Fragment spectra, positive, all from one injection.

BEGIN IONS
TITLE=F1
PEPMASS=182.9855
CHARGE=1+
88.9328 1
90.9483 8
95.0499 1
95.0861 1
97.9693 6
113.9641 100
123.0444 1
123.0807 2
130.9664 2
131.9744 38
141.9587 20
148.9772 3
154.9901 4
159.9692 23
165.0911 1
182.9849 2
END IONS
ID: Likely inorganic or metal-containing ion. tR 375 s.

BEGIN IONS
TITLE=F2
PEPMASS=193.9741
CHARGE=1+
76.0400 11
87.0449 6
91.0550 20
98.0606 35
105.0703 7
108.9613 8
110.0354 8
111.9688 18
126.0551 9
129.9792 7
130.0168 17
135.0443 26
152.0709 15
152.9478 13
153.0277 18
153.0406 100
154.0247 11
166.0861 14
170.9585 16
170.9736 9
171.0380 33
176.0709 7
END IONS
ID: Unassigned. tR 392 s.

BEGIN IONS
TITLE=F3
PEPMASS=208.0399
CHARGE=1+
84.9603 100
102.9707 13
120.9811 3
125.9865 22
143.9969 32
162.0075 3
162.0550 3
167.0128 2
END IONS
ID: Reads as calcium adduct ion (CaC7H10N3O2+). tR 381 s.

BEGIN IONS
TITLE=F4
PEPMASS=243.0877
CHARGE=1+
81.0705 2
95.0493 1
100.0778 1
105.0701 1 C8H9+
119.0860 1
123.1171 1
147.1168 2
161.1320 1
165.1274 1
170.0706 1
171.9290 1
172.0871 17 C10H10N3+ loss of C2HNO2
174.1032 1
194.9606 1
198.0662 2 C11H8N3O+ loss of CH3NO
199.2413 1
200.0821 4 C11H10N3O+ loss of HNCO
216.0769 14 C11H10N3O2+ loss of HCN
216.1479 1
218.0931 1
229.1439 3
243.0878 100 precursor
END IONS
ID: Likely lumichrome, Cc1cc2nc3[nH]c(=O)[nH]c(=O)c3nc2cc1C (C12H10N4O2, [M+H]+). Likely class: Pteridines and derivatives. tR 399 s.
Possible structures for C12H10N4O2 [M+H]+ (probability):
  lumichrome, Cc1cc2nc3[nH]c(=O)[nH]c(=O)c3nc2cc1C (0.75)
  something else (0.25)

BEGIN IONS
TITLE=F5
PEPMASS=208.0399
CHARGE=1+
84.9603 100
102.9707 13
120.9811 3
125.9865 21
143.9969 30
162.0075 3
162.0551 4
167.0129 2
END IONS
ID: Reads as calcium adduct ion (CaC7H10N3O2+). tR 371 s.

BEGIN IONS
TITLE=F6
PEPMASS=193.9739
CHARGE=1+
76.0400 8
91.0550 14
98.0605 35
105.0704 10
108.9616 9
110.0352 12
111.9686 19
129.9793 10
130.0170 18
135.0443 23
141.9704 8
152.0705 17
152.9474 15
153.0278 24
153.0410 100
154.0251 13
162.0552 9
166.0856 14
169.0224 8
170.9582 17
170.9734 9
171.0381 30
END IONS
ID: Not annotated. tR 366 s.

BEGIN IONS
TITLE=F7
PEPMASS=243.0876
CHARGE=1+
81.0707 1
103.0541 1 C8H7+
105.0703 1 C8H9+
106.0656 1 C7H8N+
123.1174 1
126.1597 1
133.1010 1
147.1167 2
165.1272 1
172.0871 15 C10H10N3+ loss of C2HNO2
175.1123 1
190.0978 1
193.1224 1
198.0466 1
198.0657 2 C11H8N3O+ loss of CH3NO
200.0830 3 C11H10N3O+ loss of HNCO
216.0771 14 C11H10N3O2+ loss of HCN
218.0938 1
225.1493 1
229.1442 4
243.0878 100 precursor
END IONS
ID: Likely lumichrome, Cc1cc2nc3[nH]c(=O)[nH]c(=O)c3nc2cc1C (C12H10N4O2, [M+H]+). Likely class: Pteridines and derivatives. tR 382 s.
Possible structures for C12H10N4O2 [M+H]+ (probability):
  lumichrome, Cc1cc2nc3[nH]c(=O)[nH]c(=O)c3nc2cc1C (0.75)
  something else (0.25)

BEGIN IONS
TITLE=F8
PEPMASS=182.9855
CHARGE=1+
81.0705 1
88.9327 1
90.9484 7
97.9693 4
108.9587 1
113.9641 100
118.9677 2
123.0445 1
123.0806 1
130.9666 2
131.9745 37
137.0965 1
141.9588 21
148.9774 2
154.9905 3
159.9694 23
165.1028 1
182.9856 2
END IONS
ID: Likely inorganic or metal-containing ion. tR 392 s.

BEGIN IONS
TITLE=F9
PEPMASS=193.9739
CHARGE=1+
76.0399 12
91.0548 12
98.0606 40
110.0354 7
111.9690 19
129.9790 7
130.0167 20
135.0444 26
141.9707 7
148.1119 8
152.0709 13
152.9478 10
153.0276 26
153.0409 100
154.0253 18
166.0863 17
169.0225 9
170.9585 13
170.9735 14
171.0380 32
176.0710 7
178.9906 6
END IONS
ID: Unknown. tR 381 s.

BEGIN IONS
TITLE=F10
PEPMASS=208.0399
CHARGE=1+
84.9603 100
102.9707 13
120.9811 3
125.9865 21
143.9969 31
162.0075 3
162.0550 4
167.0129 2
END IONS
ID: Reads as calcium adduct ion (CaC7H10N3O2+). tR 386 s.

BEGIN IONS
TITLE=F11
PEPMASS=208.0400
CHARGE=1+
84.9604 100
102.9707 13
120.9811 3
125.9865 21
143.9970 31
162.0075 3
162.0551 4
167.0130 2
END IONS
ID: Reads as calcium adduct ion (CaC7H10N3O2+). tR 392 s.

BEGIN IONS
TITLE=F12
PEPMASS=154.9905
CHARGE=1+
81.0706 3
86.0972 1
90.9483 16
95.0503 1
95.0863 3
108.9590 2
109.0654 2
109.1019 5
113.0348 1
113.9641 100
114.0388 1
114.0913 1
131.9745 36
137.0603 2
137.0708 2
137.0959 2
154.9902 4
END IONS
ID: Reads as iron adduct ion (FeC4H7N2O+). tR 367 s.

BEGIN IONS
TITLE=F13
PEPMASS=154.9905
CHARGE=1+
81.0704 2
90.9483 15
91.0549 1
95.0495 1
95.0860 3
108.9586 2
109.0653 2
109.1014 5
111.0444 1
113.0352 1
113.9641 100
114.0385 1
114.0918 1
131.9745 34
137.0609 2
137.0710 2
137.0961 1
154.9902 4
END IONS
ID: Reads as iron adduct ion (FeC4H7N2O+). tR 374 s.

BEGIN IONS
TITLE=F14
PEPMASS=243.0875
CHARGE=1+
81.0707 1
84.0815 1
95.0493 1 C6H7O+
95.9456 1
102.0382 1
107.0494 1 C7H7O+
123.0806 1
123.1172 1
147.1169 3
165.1278 2
172.0869 15 C10H10N3+ loss of C2HNO2
172.9940 1
193.8866 1
198.0663 2 C11H8N3O+ loss of CH3NO
200.0815 3 C11H10N3O+ loss of HNCO
207.1017 1
216.0771 16 C11H10N3O2+ loss of HCN
218.0931 1
229.1436 3
243.0878 100 precursor
END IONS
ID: Likely lumichrome, Cc1cc2nc3[nH]c(=O)[nH]c(=O)c3nc2cc1C (C12H10N4O2, [M+H]+). Likely class: Pteridines and derivatives. tR 369 s.
Possible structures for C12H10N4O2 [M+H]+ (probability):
  lumichrome, Cc1cc2nc3[nH]c(=O)[nH]c(=O)c3nc2cc1C (0.75)
  something else (0.25)

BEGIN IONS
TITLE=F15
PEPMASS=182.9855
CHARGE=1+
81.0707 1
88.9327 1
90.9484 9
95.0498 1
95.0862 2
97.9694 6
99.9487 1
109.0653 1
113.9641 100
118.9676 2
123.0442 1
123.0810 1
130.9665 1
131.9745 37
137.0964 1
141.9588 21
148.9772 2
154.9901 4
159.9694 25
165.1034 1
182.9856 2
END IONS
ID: Likely inorganic or metal-containing ion. tR 397 s.

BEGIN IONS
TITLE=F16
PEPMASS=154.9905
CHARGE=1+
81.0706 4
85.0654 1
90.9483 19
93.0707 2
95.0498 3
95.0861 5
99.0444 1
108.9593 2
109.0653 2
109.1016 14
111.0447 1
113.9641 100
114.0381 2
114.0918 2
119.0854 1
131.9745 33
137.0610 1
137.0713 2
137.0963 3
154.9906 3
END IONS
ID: Reads as iron adduct ion (FeC4H7N2O+). tR 399 s.

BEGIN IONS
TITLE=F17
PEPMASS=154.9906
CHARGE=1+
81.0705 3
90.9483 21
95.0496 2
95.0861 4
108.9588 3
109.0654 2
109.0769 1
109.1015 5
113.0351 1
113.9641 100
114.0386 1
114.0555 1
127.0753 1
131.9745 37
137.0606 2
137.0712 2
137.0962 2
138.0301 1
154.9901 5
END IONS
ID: Reads as iron adduct ion (FeC4H7N2O+). tR 381 s.

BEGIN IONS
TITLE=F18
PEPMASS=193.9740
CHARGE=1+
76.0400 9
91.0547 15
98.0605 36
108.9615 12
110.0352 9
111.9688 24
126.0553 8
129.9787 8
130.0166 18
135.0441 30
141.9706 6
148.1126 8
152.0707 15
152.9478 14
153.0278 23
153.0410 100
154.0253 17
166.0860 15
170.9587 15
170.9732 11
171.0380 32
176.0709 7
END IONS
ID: No confident match or formula. tR 371 s.

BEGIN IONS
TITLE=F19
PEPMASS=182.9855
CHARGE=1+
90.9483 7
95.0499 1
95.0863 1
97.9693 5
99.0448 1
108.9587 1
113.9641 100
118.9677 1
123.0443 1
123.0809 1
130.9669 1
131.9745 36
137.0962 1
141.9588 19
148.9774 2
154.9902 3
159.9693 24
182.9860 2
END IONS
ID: Likely inorganic or metal-containing ion. tR 382 s.

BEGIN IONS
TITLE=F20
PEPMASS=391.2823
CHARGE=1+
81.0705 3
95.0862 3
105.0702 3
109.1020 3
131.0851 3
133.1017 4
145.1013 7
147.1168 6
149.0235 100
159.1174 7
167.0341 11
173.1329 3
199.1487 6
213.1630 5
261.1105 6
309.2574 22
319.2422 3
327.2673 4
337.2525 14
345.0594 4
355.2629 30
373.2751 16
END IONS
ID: Best ion formula, uncertain: C22H40NaO4+. tR 372 s.

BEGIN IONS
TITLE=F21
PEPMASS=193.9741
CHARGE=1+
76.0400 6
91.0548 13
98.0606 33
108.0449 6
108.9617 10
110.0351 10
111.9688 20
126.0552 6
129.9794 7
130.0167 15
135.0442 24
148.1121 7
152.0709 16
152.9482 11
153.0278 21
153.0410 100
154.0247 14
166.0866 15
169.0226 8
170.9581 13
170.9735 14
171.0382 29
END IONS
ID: No annotation. tR 397 s.

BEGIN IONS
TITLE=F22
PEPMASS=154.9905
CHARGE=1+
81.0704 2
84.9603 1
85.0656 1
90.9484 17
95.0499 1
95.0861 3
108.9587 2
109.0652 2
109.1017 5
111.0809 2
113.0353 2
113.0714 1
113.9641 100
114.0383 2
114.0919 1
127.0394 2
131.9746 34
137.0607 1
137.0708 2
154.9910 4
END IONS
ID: Reads as iron adduct ion (FeC4H7N2O+). tR 391 s.

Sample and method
Source: Mus musculus
Acquired on: Q Exactive
Study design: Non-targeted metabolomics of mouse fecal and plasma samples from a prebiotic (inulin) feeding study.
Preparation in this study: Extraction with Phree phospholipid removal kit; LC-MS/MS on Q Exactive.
Sample metadata: extract: Phree phospholipid removal kit; material: plasma; treatment: inulin prebiotic
Data set: Plasma and Fecal Samples
Keywords: metabolomics, plasma
